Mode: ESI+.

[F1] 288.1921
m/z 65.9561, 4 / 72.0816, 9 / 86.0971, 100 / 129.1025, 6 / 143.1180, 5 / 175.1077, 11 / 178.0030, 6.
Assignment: [M+H]+ of C13H25N3O4; a weak lead is Ile-Gly-Val, CCC(C)C(N)C(=O)NCC(=O)NC(C(=O)O)C(C)C or something close to it. Confidence 0.55. Retention time: 2.6 min.
Assigned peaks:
  72.0816: C4H10N+
  86.0971: C5H12N+
  129.1025: C6H13N2O+
  143.1180: C7H15N2O+
  175.1077: C7H15N2O3+
Chance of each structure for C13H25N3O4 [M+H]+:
  Ile-Gly-Val, CCC(C)C(N)C(=O)NCC(=O)NC(C(=O)O)C(C)C (0.55)
  Leu-Gly-Val, CC(C)CC(N)C(=O)NCC(=O)NC(C(=O)O)C(C)C (0.06)
  none of these (0.39)

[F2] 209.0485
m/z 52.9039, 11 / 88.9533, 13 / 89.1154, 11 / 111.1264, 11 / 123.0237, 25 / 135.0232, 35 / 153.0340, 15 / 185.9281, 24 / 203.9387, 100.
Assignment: Reads as inorganic or metal-containing ion. A better scan would help confirm this. Confidence 0.78. Retention time: 2.9 min.

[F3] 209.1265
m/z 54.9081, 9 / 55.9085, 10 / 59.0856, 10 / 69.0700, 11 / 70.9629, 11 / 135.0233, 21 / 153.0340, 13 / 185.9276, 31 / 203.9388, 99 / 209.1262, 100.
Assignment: Composition C9H18N2NaO2+; not identified further. Another ion of the same compound would help confirm this. Much of the strong signal is not assigned to this ion. Retention time: 3.1 min.

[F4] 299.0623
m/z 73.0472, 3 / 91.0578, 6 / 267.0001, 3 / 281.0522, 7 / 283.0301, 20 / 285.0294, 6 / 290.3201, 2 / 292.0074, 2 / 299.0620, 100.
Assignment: Reads as metal adduct ion. Confidence 0.52. Retention time: 3.1 min.

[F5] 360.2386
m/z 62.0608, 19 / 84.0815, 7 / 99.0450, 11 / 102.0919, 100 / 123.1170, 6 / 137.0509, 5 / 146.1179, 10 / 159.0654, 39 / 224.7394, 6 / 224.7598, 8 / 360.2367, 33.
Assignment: Best ion formula, uncertain: C18H34NO6+. Confidence 0.81. Retention time: 3.5 min.
Assigned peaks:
  62.0608: C2H8NO+
  84.0815: C5H10N+
  99.0450: C5H7O2+
  102.0919: C5H12NO+
  123.1170: C9H15+
  146.1179: C7H16NO2+
  159.0654: C7H11O4+
  360.2367: C18H34NO6+ precursor

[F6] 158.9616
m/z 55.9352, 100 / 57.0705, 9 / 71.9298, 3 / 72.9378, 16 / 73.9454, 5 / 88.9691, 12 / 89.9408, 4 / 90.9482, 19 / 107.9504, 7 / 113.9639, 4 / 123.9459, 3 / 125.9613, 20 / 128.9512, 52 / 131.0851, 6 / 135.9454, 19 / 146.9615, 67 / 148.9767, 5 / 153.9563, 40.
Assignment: Reads as inorganic or metal-containing ion. Confidence 0.80. Retention time: 3.3 min.

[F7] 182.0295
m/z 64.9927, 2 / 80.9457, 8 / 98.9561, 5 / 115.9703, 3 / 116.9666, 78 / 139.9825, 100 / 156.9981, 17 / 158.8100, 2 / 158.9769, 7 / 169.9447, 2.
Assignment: Reads as inorganic or metal-containing ion. Confidence 0.80. Retention time: 3.2 min.

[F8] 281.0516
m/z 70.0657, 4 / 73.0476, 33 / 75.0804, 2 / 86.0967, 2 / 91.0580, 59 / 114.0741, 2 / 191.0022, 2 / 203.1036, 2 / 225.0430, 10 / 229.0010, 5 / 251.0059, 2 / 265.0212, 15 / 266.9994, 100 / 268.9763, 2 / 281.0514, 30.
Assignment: Reads as siloxane background ion. Confidence 0.95. Retention time: 3.2 min.

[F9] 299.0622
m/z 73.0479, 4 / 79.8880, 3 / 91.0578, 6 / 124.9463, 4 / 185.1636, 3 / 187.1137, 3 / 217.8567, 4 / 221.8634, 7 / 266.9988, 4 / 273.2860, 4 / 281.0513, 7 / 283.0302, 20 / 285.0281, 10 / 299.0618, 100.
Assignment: Reads as metal adduct ion. Confidence 0.52. Retention time: 3.6 min.

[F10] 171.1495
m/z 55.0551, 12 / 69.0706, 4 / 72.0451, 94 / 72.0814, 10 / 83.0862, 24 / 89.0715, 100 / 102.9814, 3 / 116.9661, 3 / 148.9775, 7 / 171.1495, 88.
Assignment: Likely formula C9H18N2O ([M+H]+, ion C9H19N2O+). Confidence 0.90. Retention time: 3.7 min.
Assigned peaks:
  55.0551: C4H7+
  72.0451: C3H6NO+
  72.0814: C4H10N+
  83.0862: C6H11+
  89.0715: C3H9N2O+
  171.1495: C9H19N2O+ precursor
Chance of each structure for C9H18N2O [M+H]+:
  3-Cyclohexyl-1,1-dimethylurea, CN(C)C(=O)NC1CCCCC1 (0.28)
  none of these (0.72)

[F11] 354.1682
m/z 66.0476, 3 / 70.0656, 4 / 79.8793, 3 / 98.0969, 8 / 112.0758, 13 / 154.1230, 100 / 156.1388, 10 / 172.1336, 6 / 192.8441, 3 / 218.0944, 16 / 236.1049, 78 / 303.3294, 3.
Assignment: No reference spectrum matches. Tentative formulas, best first: C14H29NO7P+ 0.73; C19H25NNaO4+ 0.09. Assuming C14H29NO7P+: peaks explained: 236.1049 C9H19NO4P+, 218.0944 C9H17NO3P+, 172.1336 C9H18NO2+, 156.1388 C9H18NO+, 154.1230 C9H16NO+, 112.0758 C6H10NO+, 98.0969 C6H12N+, 70.0656 C4H8N+. Retention time: 3.6 min.

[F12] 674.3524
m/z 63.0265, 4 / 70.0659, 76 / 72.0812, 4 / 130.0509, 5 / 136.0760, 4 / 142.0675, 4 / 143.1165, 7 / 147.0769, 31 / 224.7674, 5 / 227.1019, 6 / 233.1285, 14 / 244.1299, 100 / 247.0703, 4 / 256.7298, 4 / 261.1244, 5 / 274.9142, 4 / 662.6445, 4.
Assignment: [M+H]+ of C32H47N7O9; a weak lead is CC(N)C(=O)NC(C(=O)N1CCCC1C(=O)NC(Cc1ccc(O)cc1)C(=O)N1CCCC1C(=O)NC(CCC(N)=O)C(=O)O)C(C)C or something close to it. Confidence 0.55. Retention time: 3.6 min.
Assigned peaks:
  70.0659: C4H8N+
  130.0509: C5H8NO3+
  136.0760: C8H10NO+
  147.0769: C5H11N2O3+
  233.1285: C13H17N2O2+
  244.1299: C10H18N3O4+
  261.1244: C14H17N2O3+
Chance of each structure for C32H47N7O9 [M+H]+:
  CC(N)C(=O)NC(C(=O)N1CCCC1C(=O)NC(Cc1ccc(O)cc1)C(=O)N1CCCC1C(=O)NC(CCC(N)=O)C(=O)O)C(C)C (0.55)
  none of these (0.45)

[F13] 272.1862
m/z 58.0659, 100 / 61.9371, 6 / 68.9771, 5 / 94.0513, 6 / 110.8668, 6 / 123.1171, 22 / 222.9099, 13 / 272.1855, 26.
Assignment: Best ion formula, uncertain: C14H26NO4+. Confidence 0.78. Retention time: 3.1 min.
Assigned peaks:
  58.0659: C3H8N+
  123.1171: C9H15+
  272.1855: C14H26NO4+ precursor

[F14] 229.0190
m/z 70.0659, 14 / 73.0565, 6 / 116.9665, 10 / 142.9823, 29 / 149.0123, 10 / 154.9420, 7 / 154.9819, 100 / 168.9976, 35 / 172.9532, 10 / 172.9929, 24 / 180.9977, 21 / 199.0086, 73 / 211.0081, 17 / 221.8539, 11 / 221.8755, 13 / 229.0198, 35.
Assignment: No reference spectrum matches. Formula: undetermined. Losses from the precursor: H2O to 211.0081, CH2O to 199.0086, C2H4O2 to 168.9976. Retention time: 2.7 min.

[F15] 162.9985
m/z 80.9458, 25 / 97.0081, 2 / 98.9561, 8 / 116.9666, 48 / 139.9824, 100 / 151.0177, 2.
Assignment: Reads as inorganic or metal-containing ion. Confidence 0.80. Retention time: 3.1 min.

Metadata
MS platform: Q Exactive HF
Study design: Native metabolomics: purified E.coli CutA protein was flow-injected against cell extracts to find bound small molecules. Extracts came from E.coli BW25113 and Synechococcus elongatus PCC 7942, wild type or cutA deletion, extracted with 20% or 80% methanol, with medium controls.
Medium: BG11
Treatment: CutA protein flow injection
Extract: 80% methanol
Run type: medium control
Title: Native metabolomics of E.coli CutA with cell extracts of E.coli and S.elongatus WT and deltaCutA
Tags: CutA, native metabolomics
Accession: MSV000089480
